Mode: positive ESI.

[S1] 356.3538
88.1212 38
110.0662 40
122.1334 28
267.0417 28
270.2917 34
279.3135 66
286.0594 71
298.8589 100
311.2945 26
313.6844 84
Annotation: Composition C22H46NO2+; not identified further. Some main peaks are unassigned, so the spectrum may be mixed. RT 23.0 min.

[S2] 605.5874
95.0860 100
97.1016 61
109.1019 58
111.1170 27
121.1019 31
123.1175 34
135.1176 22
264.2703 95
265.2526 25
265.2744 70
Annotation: Small ions: 135.1176 C10H15+, 123.1175 C9H15+, 121.1019 C9H13+, 111.1170 C8H15+, 109.1019 C8H13+, 97.1016 C7H13+, 95.0860 C7H11+. Formula: undetermined. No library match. RT 23.0 min.

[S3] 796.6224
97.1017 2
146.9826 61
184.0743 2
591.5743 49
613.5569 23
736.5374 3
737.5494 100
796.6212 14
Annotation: Ion formula probably C44H88NNaO7P+. Likely class: Glycerophospholipids. RT 23.0 min.
Peak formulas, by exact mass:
- 796.6212: C44H88NNaO7P+ (precursor)
- 737.5494: C41H79NaO7P+
- 591.5743: C39H75O3+
- 146.9826: C2H5NaO4P+

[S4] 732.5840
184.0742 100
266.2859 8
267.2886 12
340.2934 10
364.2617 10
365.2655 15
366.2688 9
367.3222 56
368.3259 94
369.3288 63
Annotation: Ion formula probably C41H81NO7P+. The selected precursor is its M+2 isotope peak. RT 23.1 min.

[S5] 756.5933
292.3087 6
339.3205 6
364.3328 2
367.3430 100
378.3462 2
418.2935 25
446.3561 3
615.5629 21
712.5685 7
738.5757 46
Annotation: Ion formula probably C43H83NO7P+. A better scan would help confirm this. RT 23.1 min.

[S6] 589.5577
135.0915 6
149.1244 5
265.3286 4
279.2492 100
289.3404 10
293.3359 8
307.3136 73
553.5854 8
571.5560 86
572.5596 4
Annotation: Ion formula probably C39H73O3+. A better scan would help confirm this. Some main peaks are unassigned, so the spectrum may be mixed. RT 23.1 min.

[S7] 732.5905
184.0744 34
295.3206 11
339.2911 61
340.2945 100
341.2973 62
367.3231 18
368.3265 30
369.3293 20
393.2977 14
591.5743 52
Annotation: Ion formula probably C41H83NO7P+. Likely class: Glycerophospholipids. RT 23.3 min.
Peak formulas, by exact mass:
- 591.5743: C39H75O3+
- 367.3231: C23H43O3+
- 339.2911: C21H39O3+
- 184.0744: C5H15NO4P+

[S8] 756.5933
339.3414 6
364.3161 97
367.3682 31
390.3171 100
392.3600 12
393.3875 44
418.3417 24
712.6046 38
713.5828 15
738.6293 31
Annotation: Ion formula probably C43H83NO7P+. Likely class: Glycerophospholipids. A better scan would help confirm this. RT 23.3 min.
Peak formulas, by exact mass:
- 712.6046: C42H83NO5P+
- 390.3171: C28H40N+

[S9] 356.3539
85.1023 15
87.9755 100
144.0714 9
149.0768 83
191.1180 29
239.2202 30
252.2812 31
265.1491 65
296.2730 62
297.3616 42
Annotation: Composition C22H46NO2+; not identified further. Some main peaks are unassigned, so the spectrum may be mixed. RT 23.3 min.

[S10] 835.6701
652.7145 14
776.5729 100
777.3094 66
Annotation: Composition C47H93N2NaO6P+; not identified further. A better scan would help confirm this. RT 23.4 min.

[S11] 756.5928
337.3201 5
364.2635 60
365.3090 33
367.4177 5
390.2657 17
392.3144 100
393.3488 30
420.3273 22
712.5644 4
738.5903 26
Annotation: Composition C43H83NO7P+; not identified further. A better scan would help confirm this. RT 23.4 min.

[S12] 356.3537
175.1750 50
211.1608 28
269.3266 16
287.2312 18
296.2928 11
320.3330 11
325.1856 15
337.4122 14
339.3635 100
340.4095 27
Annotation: Composition C22H46NO2+; not identified further. Some main peaks are unassigned, so the spectrum may be mixed. RT 23.5 min.

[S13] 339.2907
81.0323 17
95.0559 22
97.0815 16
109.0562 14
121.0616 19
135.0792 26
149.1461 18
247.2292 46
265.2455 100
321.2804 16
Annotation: Ion formula probably C21H39O3+. Some main peaks are unassigned, so the spectrum may be mixed. RT 23.5 min.

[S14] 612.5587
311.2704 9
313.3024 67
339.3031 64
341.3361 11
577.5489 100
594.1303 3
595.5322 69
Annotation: Ion formula probably C37H74NO5+. Some main peaks are unassigned, so the spectrum may be mixed. RT 23.5 min.

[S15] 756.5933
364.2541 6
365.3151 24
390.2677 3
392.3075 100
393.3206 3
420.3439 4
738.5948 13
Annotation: Ion formula probably C43H83NO7P+. RT 23.6 min.

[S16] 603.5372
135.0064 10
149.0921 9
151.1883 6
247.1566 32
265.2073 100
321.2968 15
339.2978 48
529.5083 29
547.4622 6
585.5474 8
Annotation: Composition C39H71O4+; not identified further. A better scan would help confirm this. Some main peaks are unassigned, so the spectrum may be mixed. RT 23.6 min.

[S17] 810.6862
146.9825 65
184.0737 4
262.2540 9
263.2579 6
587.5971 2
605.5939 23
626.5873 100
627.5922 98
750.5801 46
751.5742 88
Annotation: Ion formula probably C48H92NO8+. RT 23.6 min.

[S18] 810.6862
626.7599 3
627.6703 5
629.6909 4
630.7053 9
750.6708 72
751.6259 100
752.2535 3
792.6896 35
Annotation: Ion formula probably C48H92NO8+. A better scan would help confirm this. RT 23.6 min.

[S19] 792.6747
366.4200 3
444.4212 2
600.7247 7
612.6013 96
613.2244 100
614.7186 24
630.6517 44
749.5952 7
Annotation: Composition C48H90NO7+; not identified further. A better scan would help confirm this. RT 23.7 min.

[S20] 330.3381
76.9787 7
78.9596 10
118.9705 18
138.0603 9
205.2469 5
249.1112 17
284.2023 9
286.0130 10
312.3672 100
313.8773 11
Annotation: Ion formula probably C20H44NO2+. Some main peaks are unassigned, so the spectrum may be mixed. RT 23.8 min.

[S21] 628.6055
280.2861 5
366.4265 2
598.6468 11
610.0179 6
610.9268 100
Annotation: Composition C42H78NO2+; not identified further. A better scan would help confirm this. Some main peaks are unassigned, so the spectrum may be mixed. RT 23.8 min.

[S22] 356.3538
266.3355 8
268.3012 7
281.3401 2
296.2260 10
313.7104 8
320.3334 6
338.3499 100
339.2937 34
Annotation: Ion formula probably C22H46NO2+. Some main peaks are unassigned, so the spectrum may be mixed. RT 23.8 min.

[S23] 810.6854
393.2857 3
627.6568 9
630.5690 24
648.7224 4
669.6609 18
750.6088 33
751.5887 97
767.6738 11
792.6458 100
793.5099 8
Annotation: Ion formula probably C48H92NO8+. A better scan would help confirm this. RT 23.8 min.

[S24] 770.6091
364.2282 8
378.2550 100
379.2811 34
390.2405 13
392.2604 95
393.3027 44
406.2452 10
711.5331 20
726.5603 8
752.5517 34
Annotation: A weak lead: PC O-36:3, C44H85NO7P, [M]+. RT 23.9 min.
Peak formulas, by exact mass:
- 711.5331: C41H76O7P+
- 393.3027: C24H41O4+
- 392.2604: C26H34NO2+
- 364.2282: C24H30NO2+

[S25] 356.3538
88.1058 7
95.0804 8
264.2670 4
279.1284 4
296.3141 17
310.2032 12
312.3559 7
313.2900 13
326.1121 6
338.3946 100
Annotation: Composition C22H46NO2+; not identified further. Some main peaks are unassigned, so the spectrum may be mixed. RT 24.0 min.

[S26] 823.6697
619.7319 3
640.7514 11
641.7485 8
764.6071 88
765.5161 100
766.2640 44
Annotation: Composition C46H93N2NaO6P+; not identified further. A better scan would help confirm this. Some main peaks are unassigned, so the spectrum may be mixed. RT 24.0 min.

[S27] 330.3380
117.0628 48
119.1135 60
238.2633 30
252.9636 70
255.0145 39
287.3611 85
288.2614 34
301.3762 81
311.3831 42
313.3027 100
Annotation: Ion formula probably C20H44NO2+. Some main peaks are unassigned, so the spectrum may be mixed. RT 24.1 min.

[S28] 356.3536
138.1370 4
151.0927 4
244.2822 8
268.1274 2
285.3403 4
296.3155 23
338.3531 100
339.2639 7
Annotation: Composition C22H46NO2+; not identified further. Some main peaks are unassigned, so the spectrum may be mixed. RT 24.1 min.

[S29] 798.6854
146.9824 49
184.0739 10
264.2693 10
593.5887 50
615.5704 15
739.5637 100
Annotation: Ion formula probably C47H92NO8+. A better scan would help confirm this. Some main peaks are unassigned, so the spectrum may be mixed. RT 24.2 min.

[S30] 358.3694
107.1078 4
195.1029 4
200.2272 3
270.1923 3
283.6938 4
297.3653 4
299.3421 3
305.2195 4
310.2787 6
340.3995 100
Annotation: Ion formula probably C22H48NO2+. Some main peaks are unassigned, so the spectrum may be mixed. RT 24.2 min.

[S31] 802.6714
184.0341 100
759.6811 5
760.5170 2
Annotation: Ion formula probably C46H93NO7P+. A better scan would help confirm this. Some main peaks are unassigned, so the spectrum may be mixed. RT 24.2 min.

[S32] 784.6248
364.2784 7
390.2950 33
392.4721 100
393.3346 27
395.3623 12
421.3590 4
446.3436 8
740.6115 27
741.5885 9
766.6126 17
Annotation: Ion formula probably C45H87NO7P+. Some main peaks are unassigned, so the spectrum may be mixed. RT 24.2 min.

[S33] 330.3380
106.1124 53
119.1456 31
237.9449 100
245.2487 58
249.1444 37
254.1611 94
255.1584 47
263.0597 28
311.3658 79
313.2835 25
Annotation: Composition C20H44NO2+; not identified further. Some main peaks are unassigned, so the spectrum may be mixed. RT 24.2 min.

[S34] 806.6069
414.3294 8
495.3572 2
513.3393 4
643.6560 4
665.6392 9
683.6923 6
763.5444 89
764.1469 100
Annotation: Ion formula probably C45H86NNaO7P+. Another ion of the same compound would help confirm this. RT 24.3 min.

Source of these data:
Organism or sample type: Homo sapiens
MS platform: LTQ Orbitrap Velos
Study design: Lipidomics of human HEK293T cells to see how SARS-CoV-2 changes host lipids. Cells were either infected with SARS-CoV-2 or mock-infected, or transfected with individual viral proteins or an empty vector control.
Strain: HEK293T
Material: cells
Time: 48 h
Project: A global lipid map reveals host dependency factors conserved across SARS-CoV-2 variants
